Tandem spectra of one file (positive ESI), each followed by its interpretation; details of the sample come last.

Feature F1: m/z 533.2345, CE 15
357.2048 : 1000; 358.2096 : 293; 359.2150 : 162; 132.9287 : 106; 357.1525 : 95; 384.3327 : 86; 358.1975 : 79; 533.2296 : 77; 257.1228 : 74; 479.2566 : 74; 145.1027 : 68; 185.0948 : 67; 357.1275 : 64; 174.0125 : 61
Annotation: Ion formula probably C26H38NaO10+. (p = 0.51). It comes off at 6.5 min.
Peak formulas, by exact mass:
m/z 145.1027 C11H13+
m/z 257.1228 C9H21O8+
m/z 357.2048 C20H30NaO4+

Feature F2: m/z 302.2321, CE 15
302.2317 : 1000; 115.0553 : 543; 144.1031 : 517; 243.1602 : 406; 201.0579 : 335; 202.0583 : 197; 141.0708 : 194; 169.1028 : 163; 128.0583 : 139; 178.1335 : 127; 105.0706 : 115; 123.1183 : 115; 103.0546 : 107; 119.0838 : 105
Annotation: Ion formula probably C16H32NO4+. A better scan would help confirm this. It comes off at 6.6 min.

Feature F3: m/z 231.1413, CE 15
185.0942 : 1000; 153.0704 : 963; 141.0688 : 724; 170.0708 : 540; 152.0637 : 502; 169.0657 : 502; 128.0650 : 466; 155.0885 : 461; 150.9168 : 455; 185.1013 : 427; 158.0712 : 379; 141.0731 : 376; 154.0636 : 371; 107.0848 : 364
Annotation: No confident match or formula. It comes off at 6.6 min.

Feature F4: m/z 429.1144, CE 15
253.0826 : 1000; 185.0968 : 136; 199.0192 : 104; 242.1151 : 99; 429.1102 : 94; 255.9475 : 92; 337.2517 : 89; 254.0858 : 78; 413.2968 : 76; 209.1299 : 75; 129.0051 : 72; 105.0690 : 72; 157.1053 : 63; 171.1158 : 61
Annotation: Ion formula probably C20H22NaO9+. A better scan would help confirm this. (p = 0.79). It comes off at 6.5 min.
Peak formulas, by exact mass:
m/z 185.0968 C13H13O+
m/z 253.0826 C14H14NaO3+

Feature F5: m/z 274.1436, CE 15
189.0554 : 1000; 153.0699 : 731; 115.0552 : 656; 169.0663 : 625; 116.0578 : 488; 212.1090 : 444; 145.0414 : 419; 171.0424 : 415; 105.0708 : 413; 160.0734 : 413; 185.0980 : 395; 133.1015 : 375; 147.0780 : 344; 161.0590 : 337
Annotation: Ion formula probably C16H20NO3+. It comes off at 6.5 min.

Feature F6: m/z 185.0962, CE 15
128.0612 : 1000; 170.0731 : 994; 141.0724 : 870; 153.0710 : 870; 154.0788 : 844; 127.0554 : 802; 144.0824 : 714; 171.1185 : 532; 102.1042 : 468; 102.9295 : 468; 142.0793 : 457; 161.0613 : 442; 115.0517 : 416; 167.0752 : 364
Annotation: Ion formula probably C13H13O+. Much of the strong signal is not assigned to this ion. It comes off at 6.6 min.

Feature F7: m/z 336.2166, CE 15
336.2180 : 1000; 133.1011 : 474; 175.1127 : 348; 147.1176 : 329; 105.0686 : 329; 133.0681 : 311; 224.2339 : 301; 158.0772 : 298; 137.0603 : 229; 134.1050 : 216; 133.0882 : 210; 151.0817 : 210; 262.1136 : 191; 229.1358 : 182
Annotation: Ion formula C19H30NO4+; adduct and structure open. A better scan would help confirm this. It comes off at 6.5 min.

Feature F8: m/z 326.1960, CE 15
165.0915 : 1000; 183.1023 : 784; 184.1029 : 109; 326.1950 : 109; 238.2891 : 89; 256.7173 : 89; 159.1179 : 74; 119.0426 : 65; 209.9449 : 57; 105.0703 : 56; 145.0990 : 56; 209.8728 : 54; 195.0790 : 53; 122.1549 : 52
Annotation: Ion formula probably C17H28NO5+. (p = 0.54). It comes off at 6.5 min.
Peak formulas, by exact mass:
m/z 105.0703 C8H9+
m/z 159.1179 C12H15+
m/z 165.0915 C10H13O2+
m/z 183.1023 C10H15O3+
m/z 195.0790 C14H11O+
m/z 326.1950 C17H28NO5+ (precursor)

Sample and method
Mass spectrometer: Waters SYNAPT G2-S
